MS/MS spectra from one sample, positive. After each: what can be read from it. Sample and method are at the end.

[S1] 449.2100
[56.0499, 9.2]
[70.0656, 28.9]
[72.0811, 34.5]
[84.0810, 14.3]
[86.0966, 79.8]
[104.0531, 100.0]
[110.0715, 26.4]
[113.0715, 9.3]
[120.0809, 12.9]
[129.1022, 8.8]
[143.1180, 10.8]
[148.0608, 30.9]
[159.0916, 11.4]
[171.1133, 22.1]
Tentative formulas, best first: C23H33N2O5S+ 0.55. Top candidate: [M+H]+ of C23H32N2O5S. Under C23H33N2O5S+: peaks explained: 171.1133 C8H15N2O2+, 159.0916 C10H11N2+, 148.0608 C5H10NO4+, 143.1180 C7H15N2O+, 120.0809 C8H10N+, 113.0715 C5H9N2O+, 104.0531 C4H10NS+, 86.0966 C5H12N+, 84.0810 C5H10N+, 72.0811 C4H10N+, 70.0656 C4H8N+, 56.0499 C3H6N+. tR 1.2 min.

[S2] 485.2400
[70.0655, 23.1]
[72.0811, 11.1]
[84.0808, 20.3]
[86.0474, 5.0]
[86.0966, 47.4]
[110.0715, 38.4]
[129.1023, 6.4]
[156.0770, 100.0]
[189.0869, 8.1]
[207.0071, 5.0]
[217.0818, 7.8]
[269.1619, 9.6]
Small ions: 156.0770 C6H10N3O2+, 110.0715 C5H8N3+, 86.0966 C5H12N+, 84.0808 C5H10N+, 72.0811 C4H10N+, 70.0655 C4H8N+. Commonly read as 110.0715 (histidine immonium), 86.0966 (leucine or isoleucine immonium), 84.0808 (lysine or pipecolate immonium), though other structures fit. Tentative formulas, best first: C25H33N4O6+ 0.32. tR 1.2 min.

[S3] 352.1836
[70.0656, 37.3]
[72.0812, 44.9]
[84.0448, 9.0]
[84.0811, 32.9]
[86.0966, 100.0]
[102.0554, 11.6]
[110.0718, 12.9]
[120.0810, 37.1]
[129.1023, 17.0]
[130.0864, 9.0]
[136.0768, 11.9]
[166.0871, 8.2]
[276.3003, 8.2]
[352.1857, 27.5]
Likely formula C15H27N3O5 ([M+Na]+, ion C15H27N3NaO5+). A better scan would help confirm this. tR 1.2 min.
Peaks: 70.0656: C4H8N+; 72.0812: C4H10N+; 84.0448: C4H6NO+; 84.0811: C5H10N+; 86.0966: C5H12N+; 102.0554: C4H8NO2+; 110.0718: C5H8N3+; 120.0810: C8H10N+; 130.0864: C6H12NO2+; 136.0768: C8H10NO+; 166.0871: C9H12NO2+; 352.1857: C15H27N3NaO5+ precursor

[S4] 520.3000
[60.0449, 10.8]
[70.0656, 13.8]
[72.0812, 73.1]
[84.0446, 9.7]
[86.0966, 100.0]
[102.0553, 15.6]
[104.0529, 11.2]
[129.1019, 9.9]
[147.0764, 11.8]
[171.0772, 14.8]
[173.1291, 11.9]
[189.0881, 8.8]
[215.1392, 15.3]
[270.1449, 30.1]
Ion formula probably C22H42N5O9+. A better scan would help confirm this. tR 1.2 min.
Peaks: 60.0449: C2H6NO+; 70.0656: C4H8N+; 72.0812: C4H10N+; 84.0446: C4H6NO+; 86.0966: C5H12N+; 102.0553: C4H8NO2+; 147.0764: C5H11N2O3+; 171.0772: C7H11N2O3+; 173.1291: C8H17N2O2+; 189.0881: C7H13N2O4+; 215.1392: C10H19N2O3+; 270.1449: C12H20N3O4+

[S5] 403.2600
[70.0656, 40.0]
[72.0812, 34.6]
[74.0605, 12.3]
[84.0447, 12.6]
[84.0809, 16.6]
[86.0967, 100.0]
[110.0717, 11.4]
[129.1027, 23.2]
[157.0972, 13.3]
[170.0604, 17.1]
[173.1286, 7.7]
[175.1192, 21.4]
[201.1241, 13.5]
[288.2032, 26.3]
Small ions: 173.1286 C8H17N2O2+, 157.0972 C7H13N2O2+, 110.0717 C5H8N3+, 86.0967 C5H12N+, 84.0809 C5H10N+, 84.0447 C4H6NO+, 74.0605 C3H8NO+, 72.0812 C4H10N+, 70.0656 C4H8N+. Commonly read as 86.0967 (leucine or isoleucine immonium), 84.0809 (lysine or pipecolate immonium), 70.0656 (proline immonium), though other structures fit. Tentative formulas, best first: C23H35N2O4+ 0.22. tR 1.3 min.

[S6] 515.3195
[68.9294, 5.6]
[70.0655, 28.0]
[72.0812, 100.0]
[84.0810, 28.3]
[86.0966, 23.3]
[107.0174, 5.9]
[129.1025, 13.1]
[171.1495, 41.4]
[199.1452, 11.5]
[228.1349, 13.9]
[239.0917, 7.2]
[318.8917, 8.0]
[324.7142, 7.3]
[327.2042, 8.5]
Likely formula C23H42N6O7 ([M+H]+, ion C23H43N6O7+). tR 1.3 min.
Peaks: 70.0655: C4H8N+; 72.0812: C4H10N+; 84.0810: C5H10N+; 86.0966: C5H12N+; 171.1495: C9H19N2O+; 199.1452: C10H19N2O2+; 228.1349: C10H18N3O3+; 239.0917: C12H15O5+; 327.2042: C15H27N4O4+
Possible structures for C23H42N6O7 [M+H]+ (probability): CC(NC(=O)C(NC(=O)C(C)NC(=O)CNC(=O)C(NC(=O)C(N)C(C)C)C(C)C)C(C)C)C(=O)O (in silico) (0.13); none of these (0.87)

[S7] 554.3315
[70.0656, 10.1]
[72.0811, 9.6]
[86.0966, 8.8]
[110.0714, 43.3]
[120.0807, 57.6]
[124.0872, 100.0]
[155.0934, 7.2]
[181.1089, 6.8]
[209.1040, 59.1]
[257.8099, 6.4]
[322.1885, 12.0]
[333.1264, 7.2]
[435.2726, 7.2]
Likely formula C25H43N7O7 ([M+H]+, ion C25H44N7O7+). tR 1.3 min.
Peaks: 70.0656: C4H8N+; 72.0811: C4H10N+; 86.0966: C5H12N+; 110.0714: C5H8N3+; 120.0807: C8H10N+; 124.0872: C6H10N3+; 155.0934: C6H11N4O+; 181.1089: C8H13N4O+; 209.1040: C9H13N4O2+; 322.1885: C15H24N5O3+; 435.2726: C21H35N6O4+

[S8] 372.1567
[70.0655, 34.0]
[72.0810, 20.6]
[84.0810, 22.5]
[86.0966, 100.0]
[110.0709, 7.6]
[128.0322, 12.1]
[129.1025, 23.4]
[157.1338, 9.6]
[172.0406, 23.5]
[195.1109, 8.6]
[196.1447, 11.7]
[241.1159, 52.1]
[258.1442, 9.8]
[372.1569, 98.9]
Tentatively Leu-Ser-Met, CSCCC(NC(=O)C(CO)NC(=O)C(N)CC(C)C)C(=O)O or a related isomer (C14H27N3O5S, [M+Na]+). This ion alone may not settle the call. tR 1.4 min.
Peaks: 70.0655: C4H8N+; 72.0810: C4H10N+; 84.0810: C5H10N+; 86.0966: C5H12N+; 110.0709: C5H8N3+; 128.0322: C3H7NNaO3+; 157.1338: C8H17N2O+; 172.0406: C5H11NNaO2S+; 195.1109: C8H16N2NaO2+; 196.1447: C10H18N3O+; 241.1159: C9H18N2NaO4+; 372.1569: C14H27N3NaO5S+ precursor

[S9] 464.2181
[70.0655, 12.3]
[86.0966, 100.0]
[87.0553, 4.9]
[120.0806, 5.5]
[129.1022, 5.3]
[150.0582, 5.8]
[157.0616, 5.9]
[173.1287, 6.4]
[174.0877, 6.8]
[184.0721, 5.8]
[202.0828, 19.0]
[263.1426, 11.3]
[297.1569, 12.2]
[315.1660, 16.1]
Likely formula C18H33N5O7S ([M+H]+, ion C18H34N5O7S+). tR 1.5 min.
Peaks: 70.0655: C4H8N+; 86.0966: C5H12N+; 87.0553: C3H7N2O+; 120.0806: C8H10N+; 150.0582: C5H12NO2S+; 157.0616: C6H9N2O3+; 173.1287: C8H17N2O2+; 174.0877: C6H12N3O3+; 184.0721: C7H10N3O3+; 202.0828: C7H12N3O4+; 263.1426: C11H23N2O3S+; 297.1569: C13H21N4O4+; 315.1660: C13H23N4O5+
Possible structures for C18H33N5O7S [M+H]+ (probability): CCC(C)C(NC(=O)C(CO)NC(=O)C(N)CC(N)=O)C(=O)NC(CCSC)C(=O)O (in silico) (0.10); CSCCC(NC(=O)C(CC(C)C)NC(=O)C(CO)NC(=O)C(N)CC(N)=O)C(=O)O (in silico) (0.06); none of these (0.84)

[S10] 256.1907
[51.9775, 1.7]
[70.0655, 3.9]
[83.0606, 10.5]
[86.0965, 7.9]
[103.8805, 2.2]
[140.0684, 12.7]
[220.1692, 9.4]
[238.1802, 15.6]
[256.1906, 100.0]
Ion formula probably C14H26NO3+. tR 1.6 min.
Peaks: 70.0655: C4H8N+; 86.0965: C5H12N+; 220.1692: C14H22NO+ (2 H2O lost); 238.1802: C14H24NO2+ (H2O lost); 256.1906: C14H26NO3+ precursor

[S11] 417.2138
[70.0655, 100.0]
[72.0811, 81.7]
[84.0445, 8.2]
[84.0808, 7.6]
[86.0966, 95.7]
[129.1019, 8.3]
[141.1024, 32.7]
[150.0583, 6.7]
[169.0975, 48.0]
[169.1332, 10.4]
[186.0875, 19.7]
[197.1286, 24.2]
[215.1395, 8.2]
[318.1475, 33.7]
Small ions: 169.0975 C8H13N2O2+, 141.1024 C7H13N2O+, 86.0966 C5H12N+, 84.0808 C5H10N+, 84.0445 C4H6NO+, 72.0811 C4H10N+, 70.0655 C4H8N+. Commonly read as 86.0966 (leucine or isoleucine immonium), 70.0655 (proline immonium), though other structures fit. Tentative formulas, best first: C21H29N4O5+ 0.34. tR 1.8 min.

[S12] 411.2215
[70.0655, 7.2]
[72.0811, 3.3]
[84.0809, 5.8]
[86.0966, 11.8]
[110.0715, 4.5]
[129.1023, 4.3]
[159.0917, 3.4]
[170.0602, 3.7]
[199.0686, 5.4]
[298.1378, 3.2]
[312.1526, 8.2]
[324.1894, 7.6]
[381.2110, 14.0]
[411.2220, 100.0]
Neutral losses: CH2O to 381.2110. Small ions: 159.0917 C10H11N2+, 110.0715 C5H8N3+, 86.0966 C5H12N+, 84.0809 C5H10N+, 72.0811 C4H10N+, 70.0655 C4H8N+. Commonly read as 159.0917 (tryptophan immonium), 110.0715 (histidine immonium), 86.0966 (leucine or isoleucine immonium), though other structures fit. tR 2.0 min.

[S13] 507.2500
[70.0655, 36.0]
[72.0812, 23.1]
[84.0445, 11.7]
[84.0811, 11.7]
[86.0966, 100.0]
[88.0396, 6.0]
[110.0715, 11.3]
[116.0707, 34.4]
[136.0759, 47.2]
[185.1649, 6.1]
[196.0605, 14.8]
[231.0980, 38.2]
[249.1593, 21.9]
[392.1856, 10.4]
Small ions: 136.0759 C8H10NO+, 116.0707 C5H10NO2+, 110.0715 C5H8N3+, 88.0396 C3H6NO2+, 86.0966 C5H12N+, 84.0811 C5H10N+, 84.0445 C4H6NO+, 72.0812 C4H10N+, 70.0655 C4H8N+. Commonly read as 136.0759 (tyrosine immonium), 86.0966 (leucine or isoleucine immonium), 70.0655 (proline immonium), though other structures fit. Tentative formulas, best first: C29H35N2O6+ 0.13. tR 2.1 min.

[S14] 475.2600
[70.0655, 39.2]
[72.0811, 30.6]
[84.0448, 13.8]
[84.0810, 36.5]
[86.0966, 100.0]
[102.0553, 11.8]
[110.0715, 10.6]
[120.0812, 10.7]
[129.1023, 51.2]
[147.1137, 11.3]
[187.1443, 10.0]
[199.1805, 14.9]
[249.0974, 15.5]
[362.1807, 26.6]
Small ions: 120.0812 C8H10N+, 110.0715 C5H8N3+, 102.0553 C4H8NO2+, 86.0966 C5H12N+, 84.0810 C5H10N+, 84.0448 C4H6NO+, 72.0811 C4H10N+, 70.0655 C4H8N+. Commonly read as 86.0966 (leucine or isoleucine immonium), 84.0810 (lysine or pipecolate immonium), 70.0655 (proline immonium), though other structures fit. tR 2.1 min.

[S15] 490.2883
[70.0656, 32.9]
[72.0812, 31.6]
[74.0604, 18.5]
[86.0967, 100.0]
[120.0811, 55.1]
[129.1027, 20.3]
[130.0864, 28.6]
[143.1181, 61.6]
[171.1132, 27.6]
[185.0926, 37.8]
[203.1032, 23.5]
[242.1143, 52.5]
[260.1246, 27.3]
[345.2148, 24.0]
Likely formula C21H39N5O8 ([M+H]+, ion C21H40N5O8+). tR 2.2 min.
Peaks: 70.0656: C4H8N+; 72.0812: C4H10N+; 74.0604: C3H8NO+; 86.0967: C5H12N+; 120.0811: C8H10N+; 130.0864: C6H12NO2+; 143.1181: C7H15N2O+; 171.1132: C8H15N2O2+; 185.0926: C8H13N2O3+; 203.1032: C8H15N2O4+; 242.1143: C10H16N3O4+; 260.1246: C10H18N3O5+; 345.2148: C15H29N4O5+

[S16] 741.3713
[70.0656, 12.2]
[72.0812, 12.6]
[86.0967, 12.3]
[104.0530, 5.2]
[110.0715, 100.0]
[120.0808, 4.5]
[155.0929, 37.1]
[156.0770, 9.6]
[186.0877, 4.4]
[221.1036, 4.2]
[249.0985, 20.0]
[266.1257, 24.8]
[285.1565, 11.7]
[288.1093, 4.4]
Likely formula C31H52N10O9S ([M+H]+, ion C31H53N10O9S+). Likely class: Carboxylic acids and derivatives. tR 2.3 min.
Peaks: 70.0656: C4H8N+; 72.0812: C4H10N+; 86.0967: C5H12N+; 104.0530: C4H10NS+; 110.0715: C5H8N3+; 120.0808: C8H10N+; 155.0929: C6H11N4O+; 156.0770: C6H10N3O2+; 186.0877: C7H12N3O3+; 266.1257: C11H16N5O3+

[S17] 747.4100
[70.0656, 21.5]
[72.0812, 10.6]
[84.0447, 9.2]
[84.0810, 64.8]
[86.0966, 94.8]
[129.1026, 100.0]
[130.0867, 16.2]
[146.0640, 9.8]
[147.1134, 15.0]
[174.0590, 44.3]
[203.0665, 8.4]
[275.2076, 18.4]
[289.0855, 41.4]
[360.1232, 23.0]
Likely formula C32H58N8O10S ([M+H]+, ion C32H59N8O10S+). tR 2.3 min.
Peaks: 70.0656: C4H8N+; 72.0812: C4H10N+; 84.0447: C4H6NO+; 84.0810: C5H10N+; 86.0966: C5H12N+; 130.0867: C6H12NO2+; 146.0640: C6H12NOS+; 147.1134: C6H15N2O2+; 174.0590: C7H12NO2S+; 203.0665: C7H11N2O5+; 275.2076: C12H27N4O3+

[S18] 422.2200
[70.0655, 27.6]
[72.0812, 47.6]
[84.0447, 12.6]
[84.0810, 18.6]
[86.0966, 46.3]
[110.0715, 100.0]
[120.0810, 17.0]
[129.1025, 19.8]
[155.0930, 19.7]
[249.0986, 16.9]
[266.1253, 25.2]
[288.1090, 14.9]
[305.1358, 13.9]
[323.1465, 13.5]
Small ions: 155.0930 C6H11N4O+, 120.0810 C8H10N+, 110.0715 C5H8N3+, 86.0966 C5H12N+, 84.0810 C5H10N+, 84.0447 C4H6NO+, 72.0812 C4H10N+, 70.0655 C4H8N+. Commonly read as 120.0810 (phenylalanine immonium), 110.0715 (histidine immonium), 86.0966 (leucine or isoleucine immonium), though other structures fit. tR 2.3 min.

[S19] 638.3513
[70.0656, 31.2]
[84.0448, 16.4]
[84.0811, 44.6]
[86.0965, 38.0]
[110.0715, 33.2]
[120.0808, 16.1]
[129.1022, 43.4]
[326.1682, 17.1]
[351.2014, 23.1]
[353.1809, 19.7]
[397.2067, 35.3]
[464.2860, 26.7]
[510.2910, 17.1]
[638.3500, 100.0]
Ion formula probably C27H49N7NaO9+. This ion alone may not settle the call. tR 2.3 min.
Peaks: 70.0656: C4H8N+; 84.0448: C4H6NO+; 84.0811: C5H10N+; 86.0965: C5H12N+; 110.0715: C5H8N3+; 120.0808: C8H10N+; 397.2067: C16H30N4NaO6+; 638.3500: C27H49N7NaO9+ precursor

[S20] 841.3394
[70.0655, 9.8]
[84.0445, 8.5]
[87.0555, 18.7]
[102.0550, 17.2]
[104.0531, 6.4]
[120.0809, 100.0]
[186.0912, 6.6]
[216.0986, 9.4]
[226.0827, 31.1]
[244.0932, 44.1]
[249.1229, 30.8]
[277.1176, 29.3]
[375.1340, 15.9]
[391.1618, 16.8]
Small ions: 120.0809 C8H10N+, 102.0550 C4H8NO2+, 87.0555 C3H7N2O+, 84.0445 C4H6NO+, 70.0655 C4H8N+. Commonly read as 120.0809 (phenylalanine immonium), though other structures fit. tR 2.3 min.

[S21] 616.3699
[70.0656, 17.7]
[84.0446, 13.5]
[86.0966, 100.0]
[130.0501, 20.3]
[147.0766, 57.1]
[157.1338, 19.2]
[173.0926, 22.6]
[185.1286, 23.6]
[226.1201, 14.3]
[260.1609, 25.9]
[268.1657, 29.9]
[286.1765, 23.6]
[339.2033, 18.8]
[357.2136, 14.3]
Likely formula C27H49N7O9 ([M+H]+, ion C27H50N7O9+). tR 2.3 min.
Peaks: 70.0656: C4H8N+; 84.0446: C4H6NO+; 86.0966: C5H12N+; 130.0501: C5H8NO3+; 147.0766: C5H11N2O3+; 157.1338: C8H17N2O+; 173.0926: C7H13N2O3+; 185.1286: C9H17N2O2+; 226.1201: C12H18O4+•; 260.1609: C11H22N3O4+; 268.1657: C13H22N3O3+; 286.1765: C13H24N3O4+

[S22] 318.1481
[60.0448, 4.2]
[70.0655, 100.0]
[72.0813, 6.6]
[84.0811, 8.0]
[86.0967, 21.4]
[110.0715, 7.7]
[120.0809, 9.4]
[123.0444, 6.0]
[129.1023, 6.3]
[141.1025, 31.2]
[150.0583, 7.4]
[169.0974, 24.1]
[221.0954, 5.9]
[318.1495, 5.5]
Tentatively Pro-Ala-Met, CSCCC(NC(=O)C(C)NC(=O)C1CCCN1)C(=O)O or a related isomer (C13H23N3O4S, [M+H]+). tR 2.3 min.
Peaks: 60.0448: C2H6NO+; 70.0655: C4H8N+; 72.0813: C4H10N+; 84.0811: C5H10N+; 86.0967: C5H12N+; 110.0715: C5H8N3+; 120.0809: C8H10N+; 123.0444: C7H7O2+; 141.1025: C7H13N2O+; 150.0583: C5H12NO2S+; 169.0974: C8H13N2O2+; 221.0954: C8H17N2O3S+ (C5H7NO lost); 318.1495: C13H24N3O4S+ precursor
Possible structures for C13H23N3O4S [M+H]+ (probability): Pro-Ala-Met, CSCCC(NC(=O)C(C)NC(=O)C1CCCN1)C(=O)O (0.53); none of these (0.47)

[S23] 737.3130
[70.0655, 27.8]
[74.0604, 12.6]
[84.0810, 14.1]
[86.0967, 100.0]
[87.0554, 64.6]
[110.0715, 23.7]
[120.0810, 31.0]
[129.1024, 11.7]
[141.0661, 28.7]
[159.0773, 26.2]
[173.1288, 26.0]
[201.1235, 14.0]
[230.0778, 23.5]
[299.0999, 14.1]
Small ions: 173.1288 C8H17N2O2+, 159.0773 C6H11N2O3+, 141.0661 C6H9N2O2+, 120.0810 C8H10N+, 110.0715 C5H8N3+, 87.0554 C3H7N2O+, 86.0967 C5H12N+, 84.0810 C5H10N+, 74.0604 C3H8NO+, 70.0655 C4H8N+. Commonly read as 120.0810 (phenylalanine immonium), 110.0715 (histidine immonium), 86.0967 (leucine or isoleucine immonium), though other structures fit. tR 2.3 min.

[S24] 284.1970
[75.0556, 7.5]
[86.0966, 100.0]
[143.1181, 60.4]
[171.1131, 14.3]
Ion formula probably C14H26N3O3+. This ion alone may not settle the call. tR 2.4 min.
Peaks: 75.0556: C2H7N2O+; 86.0966: C5H12N+; 143.1181: C7H15N2O+; 171.1131: C8H15N2O2+

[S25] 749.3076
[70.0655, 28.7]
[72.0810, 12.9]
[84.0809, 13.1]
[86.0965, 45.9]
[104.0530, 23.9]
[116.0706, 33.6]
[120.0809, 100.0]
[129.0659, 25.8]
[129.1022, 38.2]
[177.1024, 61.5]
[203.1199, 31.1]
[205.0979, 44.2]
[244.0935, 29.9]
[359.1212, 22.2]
Ion formula probably C32H45N8O13+. tR 2.4 min.
Peaks: 70.0655: C4H8N+; 72.0810: C4H10N+; 84.0809: C5H10N+; 86.0965: C5H12N+; 116.0706: C5H10NO2+; 120.0809: C8H10N+; 129.0659: C5H9N2O2+; 177.1024: C10H13N2O+; 205.0979: C11H13N2O2+; 244.0935: C9H14N3O5+

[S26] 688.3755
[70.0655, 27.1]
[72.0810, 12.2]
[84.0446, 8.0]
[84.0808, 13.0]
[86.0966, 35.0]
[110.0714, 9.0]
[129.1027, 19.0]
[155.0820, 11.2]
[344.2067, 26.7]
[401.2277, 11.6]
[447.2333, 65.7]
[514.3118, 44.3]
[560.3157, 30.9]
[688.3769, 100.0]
Likely formula C30H51N9O8 ([M+Na]+, ion C30H51N9NaO8+). tR 2.4 min.
Peaks: 70.0655: C4H8N+; 72.0810: C4H10N+; 84.0446: C4H6NO+; 84.0808: C5H10N+; 86.0966: C5H12N+; 110.0714: C5H8N3+; 155.0820: C7H11N2O2+; 688.3769: C30H51N9NaO8+ precursor

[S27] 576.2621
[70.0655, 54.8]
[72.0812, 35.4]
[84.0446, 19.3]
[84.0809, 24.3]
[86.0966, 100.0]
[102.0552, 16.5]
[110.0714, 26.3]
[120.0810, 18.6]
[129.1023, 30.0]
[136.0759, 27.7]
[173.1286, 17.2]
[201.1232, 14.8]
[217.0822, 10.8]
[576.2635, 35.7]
Small ions: 173.1286 C8H17N2O2+, 136.0759 C8H10NO+, 120.0810 C8H10N+, 110.0714 C5H8N3+, 102.0552 C4H8NO2+, 86.0966 C5H12N+, 84.0809 C5H10N+, 84.0446 C4H6NO+, 72.0812 C4H10N+, 70.0655 C4H8N+. Commonly read as 136.0759 (tyrosine immonium), 120.0810 (phenylalanine immonium), 110.0714 (histidine immonium), though other structures fit. tR 2.4 min.

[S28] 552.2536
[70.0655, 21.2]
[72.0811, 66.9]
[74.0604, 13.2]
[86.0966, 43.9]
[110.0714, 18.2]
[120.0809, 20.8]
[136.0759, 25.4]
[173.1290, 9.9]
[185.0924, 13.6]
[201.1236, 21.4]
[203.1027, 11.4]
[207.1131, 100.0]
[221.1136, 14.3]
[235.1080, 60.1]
Small ions: 173.1290 C8H17N2O2+, 136.0759 C8H10NO+, 120.0809 C8H10N+, 110.0714 C5H8N3+, 86.0966 C5H12N+, 74.0604 C3H8NO+, 72.0811 C4H10N+, 70.0655 C4H8N+. Commonly read as 136.0759 (tyrosine immonium), 120.0809 (phenylalanine immonium), 110.0714 (histidine immonium), though other structures fit. tR 2.4 min.

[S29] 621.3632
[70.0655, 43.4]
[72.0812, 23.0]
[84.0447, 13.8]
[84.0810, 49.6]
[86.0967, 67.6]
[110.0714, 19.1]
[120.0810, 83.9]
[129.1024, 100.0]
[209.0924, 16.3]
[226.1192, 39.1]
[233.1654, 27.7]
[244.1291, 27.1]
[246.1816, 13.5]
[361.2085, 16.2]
Likely formula C30H48N6O8 ([M+H]+, ion C30H49N6O8+). tR 2.4 min.
Peaks: 70.0655: C4H8N+; 72.0812: C4H10N+; 84.0447: C4H6NO+; 84.0810: C5H10N+; 86.0967: C5H12N+; 110.0714: C5H8N3+; 120.0810: C8H10N+; 209.0924: C10H13N2O3+; 226.1192: C10H16N3O3+; 233.1654: C14H21N2O+; 244.1291: C10H18N3O4+; 246.1816: C11H24N3O3+; 361.2085: C15H29N4O6+

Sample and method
Sample origin: Mus musculus
MS platform: Q Exactive
Preparation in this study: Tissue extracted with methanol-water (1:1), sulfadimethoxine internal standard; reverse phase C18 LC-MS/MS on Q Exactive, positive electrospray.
Run details: method: reverse phase C18, positive ESI, Q Exactive; material: colon; extract: methanol-water (1:1)
Study: ABX 3D Mouse Plates 1-16
Tags: 3DMouse
